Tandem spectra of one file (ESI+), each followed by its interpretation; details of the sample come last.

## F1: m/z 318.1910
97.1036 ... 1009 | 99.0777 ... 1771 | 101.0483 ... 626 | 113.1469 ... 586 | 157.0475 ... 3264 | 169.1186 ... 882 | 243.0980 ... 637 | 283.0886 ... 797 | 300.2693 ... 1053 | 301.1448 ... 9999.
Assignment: Ion formula C15H28NO6+; adduct and structure open. This scan alone may not settle the call. Some main peaks are unassigned, so the spectrum may be mixed. Observed at 507 s.

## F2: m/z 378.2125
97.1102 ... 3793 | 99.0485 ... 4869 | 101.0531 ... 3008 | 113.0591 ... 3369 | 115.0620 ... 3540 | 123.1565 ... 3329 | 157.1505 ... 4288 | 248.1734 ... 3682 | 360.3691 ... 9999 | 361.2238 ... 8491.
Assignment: Ion formula probably C17H32NO8+. This scan alone may not settle the call. Some main peaks are unassigned, so the spectrum may be mixed. Observed at 489 s.

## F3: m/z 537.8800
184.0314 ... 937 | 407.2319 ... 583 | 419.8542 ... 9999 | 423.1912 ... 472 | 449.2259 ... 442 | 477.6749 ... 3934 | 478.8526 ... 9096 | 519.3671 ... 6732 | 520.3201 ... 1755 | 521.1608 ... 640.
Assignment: Likely inorganic or metal-containing ion. This scan alone may not settle the call. Observed at 509 s.

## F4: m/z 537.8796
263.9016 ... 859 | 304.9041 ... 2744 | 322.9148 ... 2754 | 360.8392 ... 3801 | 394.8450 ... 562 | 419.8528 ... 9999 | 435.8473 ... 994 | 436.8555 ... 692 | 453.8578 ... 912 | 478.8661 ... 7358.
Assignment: Likely inorganic or metal-containing ion. Observed at 466 s.

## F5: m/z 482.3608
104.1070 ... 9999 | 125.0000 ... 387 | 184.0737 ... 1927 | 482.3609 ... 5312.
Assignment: Likely the lipid LPC O-16:0 (C24H52NO6P, [M+H]+). Observed at 504 s.
Peak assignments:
482.3609 C24H53NO6P+ (precursor)
184.0737 C5H15NO4P+
104.1070 C5H14NO+

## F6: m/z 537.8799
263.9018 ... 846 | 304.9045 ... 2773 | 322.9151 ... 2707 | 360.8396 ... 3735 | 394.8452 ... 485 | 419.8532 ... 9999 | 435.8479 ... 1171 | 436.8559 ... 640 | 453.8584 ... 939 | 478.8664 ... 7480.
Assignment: Likely inorganic or metal-containing ion. Observed at 441 s.

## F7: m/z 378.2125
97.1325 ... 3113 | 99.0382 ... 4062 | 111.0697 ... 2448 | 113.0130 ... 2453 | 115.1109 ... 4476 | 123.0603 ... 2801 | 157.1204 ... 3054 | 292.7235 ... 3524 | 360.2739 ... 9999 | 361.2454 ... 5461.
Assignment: No annotation. Observed at 438 s.

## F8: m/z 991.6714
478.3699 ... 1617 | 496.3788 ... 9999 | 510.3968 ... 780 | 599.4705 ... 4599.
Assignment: Ion formula C48H101N2O14P2+; adduct and structure open. This scan alone may not settle the call. Observed at 461 s.
Peak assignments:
599.4705 C30H69N2O5P2+
496.3788 C32H50NO3+

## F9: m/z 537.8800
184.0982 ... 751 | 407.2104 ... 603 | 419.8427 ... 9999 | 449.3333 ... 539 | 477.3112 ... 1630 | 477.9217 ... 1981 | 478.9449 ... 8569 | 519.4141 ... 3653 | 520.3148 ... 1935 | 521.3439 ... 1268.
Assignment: Likely inorganic or metal-containing ion. This scan alone may not settle the call. Observed at 493 s.

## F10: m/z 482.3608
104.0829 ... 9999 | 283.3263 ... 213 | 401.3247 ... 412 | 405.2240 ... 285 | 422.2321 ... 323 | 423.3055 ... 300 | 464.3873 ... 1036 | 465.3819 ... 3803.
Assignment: Ion formula C24H53NO6P+; adduct and structure open. Likely class: Glycerophospholipids. This scan alone may not settle the call. Observed at 504 s.

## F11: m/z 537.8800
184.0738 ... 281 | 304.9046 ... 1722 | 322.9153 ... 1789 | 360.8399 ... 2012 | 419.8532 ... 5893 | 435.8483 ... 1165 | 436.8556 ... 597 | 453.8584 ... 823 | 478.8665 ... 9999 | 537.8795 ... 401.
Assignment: Likely inorganic or metal-containing ion. Observed at 492 s.

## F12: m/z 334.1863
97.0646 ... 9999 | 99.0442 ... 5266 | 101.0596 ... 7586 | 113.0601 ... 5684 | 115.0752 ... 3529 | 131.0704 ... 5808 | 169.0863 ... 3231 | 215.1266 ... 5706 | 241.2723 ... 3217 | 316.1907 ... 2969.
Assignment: Ion formula probably C15H28NO7+. The call may need more than this one scan. Observed at 493 s.
Peak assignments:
169.0863 C9H13O3+
131.0704 C6H11O3+
115.0752 C6H11O2+
113.0601 C6H9O2+
101.0596 C5H9O2+
99.0442 C5H7O2+
97.0646 C6H9O+

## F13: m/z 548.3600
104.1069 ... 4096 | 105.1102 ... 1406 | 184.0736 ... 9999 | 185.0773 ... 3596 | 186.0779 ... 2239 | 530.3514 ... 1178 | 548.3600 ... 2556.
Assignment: Precursor loses H2O to 530.3514. Fragments with one fitting formula: 104.1069 C5H14NO+. Observed at 439 s.

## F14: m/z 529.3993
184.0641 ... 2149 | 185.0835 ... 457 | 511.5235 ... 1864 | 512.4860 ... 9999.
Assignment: Ion formula probably C32H53N2O4+. Some main peaks are unassigned, so the spectrum may be mixed. Observed at 472 s.

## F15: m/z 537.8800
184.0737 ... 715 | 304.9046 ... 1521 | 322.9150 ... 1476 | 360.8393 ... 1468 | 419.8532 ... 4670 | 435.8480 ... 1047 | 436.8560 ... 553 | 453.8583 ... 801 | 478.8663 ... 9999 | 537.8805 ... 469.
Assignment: Likely inorganic or metal-containing ion. Observed at 508 s.

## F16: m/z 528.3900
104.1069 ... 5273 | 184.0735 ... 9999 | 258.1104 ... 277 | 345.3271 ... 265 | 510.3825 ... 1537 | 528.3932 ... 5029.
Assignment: Fragments with one fitting formula: 104.1069 C5H14NO+. Observed at 475 s.

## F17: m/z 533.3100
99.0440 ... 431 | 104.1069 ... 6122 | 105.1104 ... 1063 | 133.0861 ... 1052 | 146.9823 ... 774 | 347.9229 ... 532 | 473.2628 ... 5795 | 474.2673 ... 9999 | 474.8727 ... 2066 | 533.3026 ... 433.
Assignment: Fragments with one fitting formula: 133.0861 C6H13O3+, 104.1069 C5H14NO+. Observed at 507 s.

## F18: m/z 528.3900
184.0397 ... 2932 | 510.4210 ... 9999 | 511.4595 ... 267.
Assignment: Ion formula probably C29H54NO7+. This scan alone may not settle the call. Some main peaks are unassigned, so the spectrum may be mixed. Observed at 465 s.

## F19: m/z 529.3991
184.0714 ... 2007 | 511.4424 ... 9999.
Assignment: Ion formula probably C32H53N2O4+. This scan alone may not settle the call. Some main peaks are unassigned, so the spectrum may be mixed. Observed at 485 s.

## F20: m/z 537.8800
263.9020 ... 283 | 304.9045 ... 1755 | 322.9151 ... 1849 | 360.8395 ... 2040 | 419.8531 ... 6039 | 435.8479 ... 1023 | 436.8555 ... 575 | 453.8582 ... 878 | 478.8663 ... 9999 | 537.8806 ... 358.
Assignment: Likely inorganic or metal-containing ion. Observed at 449 s.

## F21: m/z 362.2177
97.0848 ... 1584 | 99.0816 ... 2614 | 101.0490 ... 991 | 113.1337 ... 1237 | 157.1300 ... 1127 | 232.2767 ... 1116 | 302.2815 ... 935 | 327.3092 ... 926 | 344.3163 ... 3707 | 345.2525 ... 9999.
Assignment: Ion formula probably C17H32NO7+. This scan alone may not settle the call. Observed at 444 s.

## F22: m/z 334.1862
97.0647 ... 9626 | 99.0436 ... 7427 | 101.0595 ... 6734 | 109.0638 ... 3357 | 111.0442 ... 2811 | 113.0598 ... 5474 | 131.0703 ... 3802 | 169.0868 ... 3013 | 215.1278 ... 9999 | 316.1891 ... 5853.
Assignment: Ion formula C15H28NO7+; adduct and structure open. This scan alone may not settle the call. Observed at 447 s.
Peak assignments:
215.1278 C11H19O4+
169.0868 C9H13O3+
131.0703 C6H11O3+
113.0598 C6H9O2+
111.0442 C6H7O2+
109.0638 C7H9O+
101.0595 C5H9O2+
99.0436 C5H7O2+
97.0647 C6H9O+

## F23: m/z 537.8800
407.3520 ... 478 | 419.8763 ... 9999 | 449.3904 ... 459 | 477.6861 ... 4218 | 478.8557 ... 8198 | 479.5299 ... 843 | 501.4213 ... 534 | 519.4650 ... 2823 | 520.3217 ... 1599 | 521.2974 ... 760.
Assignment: Likely inorganic or metal-containing ion. This scan alone may not settle the call. Observed at 450 s.

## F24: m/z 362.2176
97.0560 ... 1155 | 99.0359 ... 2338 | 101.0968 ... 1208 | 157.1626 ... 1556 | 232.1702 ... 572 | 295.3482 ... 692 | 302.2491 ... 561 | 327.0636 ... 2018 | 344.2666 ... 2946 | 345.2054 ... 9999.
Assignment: Ion formula C17H32NO7+; adduct and structure open. This scan alone may not settle the call. Observed at 500 s.

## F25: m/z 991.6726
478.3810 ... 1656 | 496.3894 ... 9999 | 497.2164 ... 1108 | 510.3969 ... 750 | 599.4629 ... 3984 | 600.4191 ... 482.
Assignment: Ion formula C48H101N2O14P2+; adduct and structure open. This scan alone may not settle the call. Observed at 452 s.
Peak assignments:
496.3894 C29H55NO3P+

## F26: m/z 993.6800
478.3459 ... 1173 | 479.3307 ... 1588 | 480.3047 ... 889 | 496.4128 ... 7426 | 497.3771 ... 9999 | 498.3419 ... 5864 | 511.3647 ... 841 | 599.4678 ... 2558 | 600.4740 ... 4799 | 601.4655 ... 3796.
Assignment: Ion formula probably C48H101N2O14P2+. What was isolated is the M+2 isotope of that ion. Observed at 454 s.

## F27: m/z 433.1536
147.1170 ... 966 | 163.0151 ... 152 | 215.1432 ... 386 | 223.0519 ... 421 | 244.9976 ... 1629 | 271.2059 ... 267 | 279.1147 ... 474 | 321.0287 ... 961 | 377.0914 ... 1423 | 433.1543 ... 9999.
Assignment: Precursor loses C4H8 to 377.0914. Fragments with one fitting formula: 147.1170 C11H15+. Tentative formulas, best first: C24H27NaO4P+ (95% of fragment height). Observed at 463 s.

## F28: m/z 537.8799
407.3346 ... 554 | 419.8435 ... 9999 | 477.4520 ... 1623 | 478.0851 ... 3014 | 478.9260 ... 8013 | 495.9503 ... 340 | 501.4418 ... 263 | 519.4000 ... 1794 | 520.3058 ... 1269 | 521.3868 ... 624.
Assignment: Likely inorganic or metal-containing ion. This scan alone may not settle the call. Observed at 441 s.

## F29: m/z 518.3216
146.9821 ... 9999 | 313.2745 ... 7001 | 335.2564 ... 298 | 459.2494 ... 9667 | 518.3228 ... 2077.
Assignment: A weak lead: LPC 16:0, C24H50NO7P, [M+Na]+. Observed at 436 s.
Peak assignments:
518.3228 C24H50NNaO7P+ (precursor)
459.2494 C21H41NaO7P+ (C3H9N lost)
313.2745 C19H37O3+
146.9821 C2H5NaO4P+

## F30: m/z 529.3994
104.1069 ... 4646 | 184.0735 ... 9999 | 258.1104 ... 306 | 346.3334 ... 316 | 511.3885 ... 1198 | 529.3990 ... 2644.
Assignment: Precursor loses H2O to 511.3885. Fragments with one fitting formula: 104.1069 C5H14NO+. Tentative formulas, best first: C25H58N2O7P+ (100% of fragment height). Observed at 474 s.

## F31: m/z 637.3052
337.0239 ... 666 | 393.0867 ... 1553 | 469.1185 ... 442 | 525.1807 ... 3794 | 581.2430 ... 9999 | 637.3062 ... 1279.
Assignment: Ion formula probably C33H51O8P2+. This ion alone may not settle the call. Observed at 483 s.
Peak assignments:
637.3062 C33H51O8P2+ (precursor)
581.2430 C29H43O8P2+ (C4H8 lost)
525.1807 C25H35O8P2+
469.1185 C21H27O8P2+
393.0867 C15H23O8P2+
337.0239 C11H15O8P2+

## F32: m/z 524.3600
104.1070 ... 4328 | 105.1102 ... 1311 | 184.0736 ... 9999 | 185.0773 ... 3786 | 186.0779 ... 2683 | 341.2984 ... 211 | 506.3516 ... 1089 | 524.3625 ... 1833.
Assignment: Ion formula probably C26H53NO7P+. What was isolated is the M+2 isotope of that ion. Observed at 467 s.

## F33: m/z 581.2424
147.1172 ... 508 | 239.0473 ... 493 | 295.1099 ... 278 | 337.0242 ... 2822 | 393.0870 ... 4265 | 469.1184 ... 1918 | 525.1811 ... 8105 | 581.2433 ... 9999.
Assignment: Precursor loses C4H8 to 525.1811. Fragments with one fitting formula: 147.1172 C11H15+. Tentative formulas, best first: C29H43O8P2+ (100% of fragment height). Observed at 481 s.

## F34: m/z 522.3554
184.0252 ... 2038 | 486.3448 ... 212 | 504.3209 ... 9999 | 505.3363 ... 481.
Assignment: Ion formula C26H53NO7P+; adduct and structure open. Likely class: Glycerophospholipids. This scan alone may not settle the call. Observed at 498 s.

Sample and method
Organism: Homo sapiens
Mass spectrometer: LTQ Velos ETD
Preparation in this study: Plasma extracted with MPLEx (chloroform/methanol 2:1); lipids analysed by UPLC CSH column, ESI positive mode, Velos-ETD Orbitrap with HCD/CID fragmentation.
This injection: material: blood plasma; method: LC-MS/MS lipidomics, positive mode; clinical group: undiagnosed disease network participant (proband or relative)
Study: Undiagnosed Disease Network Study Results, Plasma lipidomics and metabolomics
